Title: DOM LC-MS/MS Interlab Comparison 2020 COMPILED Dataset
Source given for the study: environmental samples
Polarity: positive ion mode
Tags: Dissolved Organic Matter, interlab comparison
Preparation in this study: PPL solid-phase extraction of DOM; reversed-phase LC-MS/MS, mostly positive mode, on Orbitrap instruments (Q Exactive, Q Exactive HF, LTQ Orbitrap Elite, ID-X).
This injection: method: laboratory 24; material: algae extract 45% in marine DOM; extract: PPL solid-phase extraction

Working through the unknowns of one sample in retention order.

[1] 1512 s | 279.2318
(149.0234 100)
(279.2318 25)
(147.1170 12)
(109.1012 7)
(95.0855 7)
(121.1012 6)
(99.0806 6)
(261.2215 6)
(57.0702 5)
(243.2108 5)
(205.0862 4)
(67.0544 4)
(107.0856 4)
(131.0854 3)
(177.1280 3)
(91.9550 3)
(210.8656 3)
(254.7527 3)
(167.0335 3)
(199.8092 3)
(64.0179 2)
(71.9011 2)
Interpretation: Ion formula C18H31O2+; adduct and structure open. This scan alone may not settle the call. Much of the strong signal is not assigned to this ion.

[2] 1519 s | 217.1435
(125.0962 100) <C8H13O+ (loss of C3H8O3)>
(203.1279 88) <C10H19O4+ (loss of CH2)>
(97.1013 54) <C7H13+>
(107.0854 22) <C8H11+>
(153.0912 20) <C9H13O2+ (loss of C2H8O2)>
(135.0804 18) <C9H11O+ (loss of C2H10O3)>
(121.1012 16) <C9H13+ (loss of C2H8O4)>
(133.1014 16) <C10H13+ (loss of CH8O4)>
(139.1119 15) <C9H15O+ (loss of C2H6O3)>
(161.1326 12)
(111.1169 11) <C8H15+>
(83.0857 11) <C6H11+>
(217.1439 11) <C11H21O4+ precursor>
(95.0856 9) <C7H11+>
(173.0812 9) <C8H13O4+ (loss of C3H8)>
(175.1485 8)
(157.1226 8) <C9H17O2+ (loss of C2H4O2)>
(135.1171 8) <C10H15+ (loss of CH6O4)>
(55.0546 8) <C4H7+>
(189.1637 7)
(147.1169 7)
(171.1015 7) <C9H15O3+ (loss of C2H6O)>
Interpretation: Tentatively Dimethyl azelate, COC(=O)CCCCCCCC(=O)OC or a related isomer (C11H20O4, [M+H]+). Likely class: Fatty Acyls.
Possible structures for C11H20O4 [M+H]+ (probability): Dimethyl azelate, COC(=O)CCCCCCCC(=O)OC, p=39%; 10-Methoxy-10-oxodecanoic acid, COC(=O)CCCCCCCCC(=O)O, p=4%; other, p=57%

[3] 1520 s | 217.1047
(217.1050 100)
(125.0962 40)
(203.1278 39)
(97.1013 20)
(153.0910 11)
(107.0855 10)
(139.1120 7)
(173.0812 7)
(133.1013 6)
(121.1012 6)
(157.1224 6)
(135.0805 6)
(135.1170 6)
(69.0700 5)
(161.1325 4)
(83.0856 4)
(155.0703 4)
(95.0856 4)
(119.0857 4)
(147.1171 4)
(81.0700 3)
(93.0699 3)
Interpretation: Low-mass fragments fit 173.0812 C8H13O4+, 133.1013 C10H13+, 119.0857 C9H11+, 107.0855 C8H11+, 93.0699 C7H9+, 81.0700 C6H9+.

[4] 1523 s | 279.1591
(149.0235 100) <C8H5O3+>
(279.1571 12) <C16H23O4+ precursor>
(81.0700 6) <C6H9+>
(67.0544 6) <C5H7+>
(95.0857 5) <C7H11+>
(109.1017 5) <C8H13+>
(87.0442 5) <C4H7O2+>
(57.0702 5) <C4H9+>
(247.8724 4)
(135.1170 4)
(131.0856 4)
(123.1169 4)
(69.0702 3)
(71.0856 3)
(67.0760 3)
(137.1328 3)
(242.2852 3)
(65.0363 3)
Interpretation: Ion C16H23O4+, likely [M+H]+ of C16H22O4; structure open. Likely class: Benzene and substituted derivatives.
Possible structures for C16H22O4 [M+H]+ (probability): Dibutyl phthalate, CCCCOC(=O)c1ccccc1C(=O)OCCCC, p=30%; Diisobutyl phthalate, CC(C)COC(=O)c1ccccc1C(=O)OCC(C)C, p=8%; other, p=62%

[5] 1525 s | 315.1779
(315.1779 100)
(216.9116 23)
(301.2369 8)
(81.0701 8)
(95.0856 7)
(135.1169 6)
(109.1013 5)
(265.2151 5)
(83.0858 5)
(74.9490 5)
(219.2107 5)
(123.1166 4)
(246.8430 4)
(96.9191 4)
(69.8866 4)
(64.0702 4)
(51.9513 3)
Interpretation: Low-mass fragments fit 135.1169 C10H15+, 123.1166 C9H15+, 109.1013 C8H13+, 95.0856 C7H11+, 83.0858 C6H11+, 81.0701 C6H9+.

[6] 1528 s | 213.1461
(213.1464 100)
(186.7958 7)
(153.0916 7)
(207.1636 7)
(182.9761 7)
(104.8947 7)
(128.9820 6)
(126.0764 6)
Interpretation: Ion formula C10H22NaO3+; adduct and structure open. Another ion of the same compound would help confirm this.

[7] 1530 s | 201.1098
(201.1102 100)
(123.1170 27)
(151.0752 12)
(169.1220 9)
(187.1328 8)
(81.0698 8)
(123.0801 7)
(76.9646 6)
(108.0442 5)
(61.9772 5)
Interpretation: Ion formula probably C8H18NaO4+. The call may need more than this one scan.

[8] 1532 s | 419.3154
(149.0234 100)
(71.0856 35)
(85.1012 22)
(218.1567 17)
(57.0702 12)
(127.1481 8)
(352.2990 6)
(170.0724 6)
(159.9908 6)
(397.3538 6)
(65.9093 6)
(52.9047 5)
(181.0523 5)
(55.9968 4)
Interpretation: Ranked ion formulas (unconfirmed): C26H43O4+ (score 0.78, explains 59%). If C26H43O4+: fragment formulas: 149.0234 C8H5O3+, 127.1481 C9H19+, 85.1012 C6H13+, 71.0856 C5H11+, 57.0702 C4H9+.

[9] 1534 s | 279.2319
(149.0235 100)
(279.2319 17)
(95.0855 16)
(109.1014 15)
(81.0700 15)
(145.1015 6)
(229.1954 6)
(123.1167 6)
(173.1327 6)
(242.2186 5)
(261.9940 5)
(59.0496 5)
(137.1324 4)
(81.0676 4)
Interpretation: Ion formula C18H31O2+; adduct and structure open. This scan alone may not settle the call. Much of the strong signal is not assigned to this ion.

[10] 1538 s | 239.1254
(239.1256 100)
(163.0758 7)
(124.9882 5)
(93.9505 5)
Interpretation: Ion formula C11H20NaO4+; adduct and structure open. Another ion of the same compound would help confirm this.

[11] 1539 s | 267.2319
(217.1954 100) <C16H25+ (loss of CH6O2)>
(235.2057 84) <C16H27O+ (loss of CH4O)>
(95.0855 59) <C7H11+>
(97.1014 39) <C7H13+>
(81.0699 38) <C6H9+>
(133.1013 35) <C10H13+>
(147.1171 30)
(83.0856 27) <C6H11+>
(119.0858 27) <C9H11+>
(69.0700 27) <C5H9+>
(161.1328 25)
(109.1012 24) <C8H13+>
(121.1013 22) <C9H13+>
(135.1170 21) <C10H15+>
(137.1326 20) <C10H17+>
(151.1483 17) <C11H19+>
(123.1169 17) <C9H15+>
(93.0700 16) <C7H9+>
(137.0962 15) <C9H13O+>
(175.1479 15)
(217.7619 14)
(193.1955 14) <C14H25+ (loss of C3H6O2)>
Interpretation: Tentatively the lipid FA 16:1;O methyl ester (C17H32O3, [M+H-H2O]+).

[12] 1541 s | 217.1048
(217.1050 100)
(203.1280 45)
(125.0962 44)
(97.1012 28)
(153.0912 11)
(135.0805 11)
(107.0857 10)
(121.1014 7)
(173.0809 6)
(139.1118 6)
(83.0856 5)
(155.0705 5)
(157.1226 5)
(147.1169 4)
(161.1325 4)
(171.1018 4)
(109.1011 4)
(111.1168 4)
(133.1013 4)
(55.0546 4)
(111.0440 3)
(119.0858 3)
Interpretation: Low-mass fragments fit 173.0809 C8H13O4+, 133.1013 C10H13+, 119.0858 C9H11+, 107.0857 C8H11+, 55.0546 C4H7+.

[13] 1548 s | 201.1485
(123.1170 100) <C9H15+ (loss of C2H6O3)>
(151.0755 48)
(201.1473 37) <C11H21O3+ precursor>
(81.0698 32) <C6H9+>
(187.1328 29) <C10H19O3+ (loss of CH2)>
(123.0802 23) <C8H11O+ (loss of C3H10O2)>
(133.1012 21) <C10H13+ (loss of CH8O3)>
(105.0701 20) <C8H9+ (loss of C3H12O3)>
(67.0543 18) <C5H7+>
(51.9973 17)
(165.0914 17)
(119.0856 16) <C9H11+ (loss of C2H10O3)>
(106.9461 16)
(152.0024 16)
(183.1014 16)
(185.7777 16)
(188.1027 15)
(147.1167 15) <C11H15+ (loss of 3 H2O)>
(91.9475 14)
(151.1120 14) <C10H15O+ (loss of CH6O2)>
Interpretation: Ion formula probably C11H21O3+.

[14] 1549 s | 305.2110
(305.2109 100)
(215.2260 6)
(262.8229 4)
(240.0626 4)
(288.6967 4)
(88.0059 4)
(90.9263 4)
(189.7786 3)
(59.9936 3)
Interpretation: Ion formula probably C19H29O3+. This scan alone may not settle the call.

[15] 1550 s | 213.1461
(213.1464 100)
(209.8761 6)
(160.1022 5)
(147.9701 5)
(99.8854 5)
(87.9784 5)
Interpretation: Ion formula C10H22NaO3+; adduct and structure open. Another ion of the same compound would help confirm this.
